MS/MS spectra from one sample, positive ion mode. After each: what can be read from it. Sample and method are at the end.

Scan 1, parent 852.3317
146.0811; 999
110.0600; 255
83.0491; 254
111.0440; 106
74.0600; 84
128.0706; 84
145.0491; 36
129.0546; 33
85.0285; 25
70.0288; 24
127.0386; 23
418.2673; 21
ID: Small ions: 146.0811 C6H12NO3+, 111.0440 C6H7O2+, 110.0600 C6H8NO+, 83.0491 C5H7O+, 74.0600 C3H8NO+. Retention 130 s.

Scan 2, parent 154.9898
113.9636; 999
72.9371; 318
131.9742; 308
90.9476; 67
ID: Reads as inorganic or metal-containing ion. Retention 119 s.

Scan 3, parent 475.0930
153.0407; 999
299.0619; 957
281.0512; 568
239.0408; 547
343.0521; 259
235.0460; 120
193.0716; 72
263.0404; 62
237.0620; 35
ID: Losses from the precursor: C5H8O4 to 343.0521, C6H8O6 to 299.0619. Retention 128 s.

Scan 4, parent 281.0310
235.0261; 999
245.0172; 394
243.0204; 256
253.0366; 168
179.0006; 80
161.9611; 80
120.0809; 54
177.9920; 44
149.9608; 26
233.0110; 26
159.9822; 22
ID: Losses from the precursor: CO to 253.0366, CH2O2 to 235.0261. Retention 117 s.

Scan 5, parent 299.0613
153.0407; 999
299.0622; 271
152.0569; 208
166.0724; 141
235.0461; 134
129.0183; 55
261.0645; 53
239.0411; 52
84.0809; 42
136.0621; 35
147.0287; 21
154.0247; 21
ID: Losses from the precursor: CH2O2 + H2O to 235.0461. Peaks explained: 239.0411 C8H7N4O5+, 235.0461 C9H7N4O4+, 153.0407 C5H5N4O2+, 129.0183 C5H5O4+. C10H11N4O7+; most likely C10H10N4O7 as [M+H]+. No structure assigned. Retention 131 s.

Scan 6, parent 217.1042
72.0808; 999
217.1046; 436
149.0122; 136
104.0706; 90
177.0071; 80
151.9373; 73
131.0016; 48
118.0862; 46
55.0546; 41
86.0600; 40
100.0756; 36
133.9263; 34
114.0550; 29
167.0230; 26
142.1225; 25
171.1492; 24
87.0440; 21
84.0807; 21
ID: Small ions: 72.0808 C4H10N+. Retention 127 s.

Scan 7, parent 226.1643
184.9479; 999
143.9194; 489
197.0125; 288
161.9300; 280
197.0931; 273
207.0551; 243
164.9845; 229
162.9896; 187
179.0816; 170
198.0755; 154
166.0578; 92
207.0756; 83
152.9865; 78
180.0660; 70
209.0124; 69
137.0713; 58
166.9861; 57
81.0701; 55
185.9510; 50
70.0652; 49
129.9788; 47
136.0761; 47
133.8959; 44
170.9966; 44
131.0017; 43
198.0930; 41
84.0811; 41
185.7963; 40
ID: Small ions: 81.0701 C6H9+. Retention 130 s.

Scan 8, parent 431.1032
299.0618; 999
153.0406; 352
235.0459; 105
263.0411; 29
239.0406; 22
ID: Reads as siloxane background ion. Retention 124 s.

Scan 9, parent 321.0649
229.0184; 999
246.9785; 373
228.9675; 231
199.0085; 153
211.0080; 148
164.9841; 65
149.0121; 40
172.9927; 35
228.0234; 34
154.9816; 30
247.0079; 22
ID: Reads as iron adduct ion (FeC15H18N2ONa+). This scan alone may not settle the call. Retention 123 s.

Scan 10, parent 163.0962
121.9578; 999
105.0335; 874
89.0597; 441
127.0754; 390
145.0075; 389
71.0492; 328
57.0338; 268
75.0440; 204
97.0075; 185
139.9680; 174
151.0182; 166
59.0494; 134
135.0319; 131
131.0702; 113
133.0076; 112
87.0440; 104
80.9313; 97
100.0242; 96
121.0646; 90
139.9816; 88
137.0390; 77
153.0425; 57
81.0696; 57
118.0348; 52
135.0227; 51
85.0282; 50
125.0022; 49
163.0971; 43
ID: Losses from the precursor: CH4O to 131.0702, 2 H2O to 127.0754. Fragment formulas: 127.0754 C7H11O2+, 89.0597 C4H9O2+, 71.0492 C4H7O+. Ion formula probably C7H15O4+. Retention 123 s.

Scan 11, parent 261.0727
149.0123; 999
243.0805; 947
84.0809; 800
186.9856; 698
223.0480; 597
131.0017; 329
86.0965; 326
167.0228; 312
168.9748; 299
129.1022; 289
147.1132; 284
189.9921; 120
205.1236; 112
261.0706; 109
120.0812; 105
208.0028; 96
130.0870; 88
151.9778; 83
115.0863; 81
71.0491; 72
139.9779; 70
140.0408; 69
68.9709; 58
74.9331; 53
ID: Small ions: 129.1022 C6H13N2O+, 115.0863 C5H11N2O+, 71.0491 C4H7O+. Retention 130 s.

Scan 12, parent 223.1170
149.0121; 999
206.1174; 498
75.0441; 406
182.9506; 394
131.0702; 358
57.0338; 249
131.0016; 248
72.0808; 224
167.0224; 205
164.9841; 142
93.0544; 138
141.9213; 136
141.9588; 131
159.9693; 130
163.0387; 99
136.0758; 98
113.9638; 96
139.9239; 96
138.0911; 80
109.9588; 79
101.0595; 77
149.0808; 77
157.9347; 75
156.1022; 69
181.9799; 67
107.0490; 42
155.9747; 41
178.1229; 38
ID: Ion formula probably C9H19O6+. This spectrum alone may not be enough to confirm it. Some main peaks are unassigned, so the spectrum may be mixed. Retention 129 s.

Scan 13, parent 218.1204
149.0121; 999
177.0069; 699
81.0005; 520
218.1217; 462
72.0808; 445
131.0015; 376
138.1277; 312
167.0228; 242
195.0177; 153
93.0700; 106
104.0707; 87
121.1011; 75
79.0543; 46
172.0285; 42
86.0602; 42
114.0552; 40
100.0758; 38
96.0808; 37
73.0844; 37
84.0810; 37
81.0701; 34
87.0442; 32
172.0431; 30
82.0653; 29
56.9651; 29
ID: Peaks explained: 138.1277 C9H16N+, 81.0005 CH5O2S+, 72.0808 C4H10N+. Ion formula probably C10H20NO2S+. Some main peaks are unassigned, so the spectrum may be mixed. Retention 125 s.

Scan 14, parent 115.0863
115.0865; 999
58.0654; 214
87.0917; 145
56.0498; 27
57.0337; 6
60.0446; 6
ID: Losses from the precursor: CO to 87.0917. Peaks explained: 87.0917 C4H11N2+, 58.0654 C3H8N+, 56.0498 C3H6N+. Tentatively 1,3-Dimethyl-2-imidazolidinone, CN1CCN(C)C1=O (C5H10N2O, [M+H]+). Retention 121 s.
Ranked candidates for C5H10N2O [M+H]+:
1,3-Dimethyl-2-imidazolidinone, CN1CCN(C)C1=O, p=0.68
1-methylpiperazin-2-one, CN1CCNCC1=O, p=0.07
not listed, p=0.25

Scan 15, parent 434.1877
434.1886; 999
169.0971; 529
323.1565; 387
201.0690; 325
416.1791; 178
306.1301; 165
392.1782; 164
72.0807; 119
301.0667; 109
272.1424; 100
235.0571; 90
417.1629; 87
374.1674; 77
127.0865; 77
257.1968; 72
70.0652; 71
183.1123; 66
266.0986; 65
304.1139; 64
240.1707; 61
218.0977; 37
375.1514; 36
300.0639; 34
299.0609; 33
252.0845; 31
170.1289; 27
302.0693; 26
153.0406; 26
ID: Losses from the precursor: NH3 to 417.1629, H2O to 416.1791, C2H2O to 392.1782, C2H4O2 to 374.1674. C17H32N5O4S2+; most likely C17H31N5O4S2 as [M+H]+. No structure assigned. This scan alone may not settle the call. Retention 122 s.

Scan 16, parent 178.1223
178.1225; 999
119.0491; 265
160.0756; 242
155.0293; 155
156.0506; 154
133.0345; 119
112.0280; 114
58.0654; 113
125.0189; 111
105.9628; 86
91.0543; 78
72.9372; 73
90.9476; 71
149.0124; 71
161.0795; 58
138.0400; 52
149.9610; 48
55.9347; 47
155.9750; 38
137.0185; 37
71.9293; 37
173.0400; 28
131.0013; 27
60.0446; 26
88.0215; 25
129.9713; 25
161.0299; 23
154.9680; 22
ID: Losses from the precursor: C3H9N to 119.0491. Ion formula probably C11H16NO+. This scan alone may not settle the call. Retention 120 s.

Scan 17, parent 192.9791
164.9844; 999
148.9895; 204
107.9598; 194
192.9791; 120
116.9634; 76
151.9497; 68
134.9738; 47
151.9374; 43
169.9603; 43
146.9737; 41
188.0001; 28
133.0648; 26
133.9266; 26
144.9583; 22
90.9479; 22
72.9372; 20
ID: Reads as inorganic or metal-containing ion. Retention 119 s.

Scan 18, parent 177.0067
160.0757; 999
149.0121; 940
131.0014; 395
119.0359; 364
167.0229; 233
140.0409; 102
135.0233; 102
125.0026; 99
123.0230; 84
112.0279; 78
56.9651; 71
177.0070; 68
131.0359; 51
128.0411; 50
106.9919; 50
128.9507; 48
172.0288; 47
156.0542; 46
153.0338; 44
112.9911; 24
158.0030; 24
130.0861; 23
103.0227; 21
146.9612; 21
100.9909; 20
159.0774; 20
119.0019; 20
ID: Reads as calcium adduct ion (CaC5H8NO2Na+). Retention 119 s.

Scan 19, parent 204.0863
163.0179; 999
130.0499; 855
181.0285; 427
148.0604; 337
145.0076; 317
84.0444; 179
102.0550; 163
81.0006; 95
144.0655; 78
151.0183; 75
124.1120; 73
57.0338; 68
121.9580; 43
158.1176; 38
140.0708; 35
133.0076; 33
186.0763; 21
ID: Ion formula probably C8H14NO5+. This scan alone may not settle the call. Retention 125 s.

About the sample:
Source: Mandrillus sphinx
Instrument: Q Exactive
Sample: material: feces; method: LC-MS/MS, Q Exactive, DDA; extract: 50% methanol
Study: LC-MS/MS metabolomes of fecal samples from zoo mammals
Tags: Feces
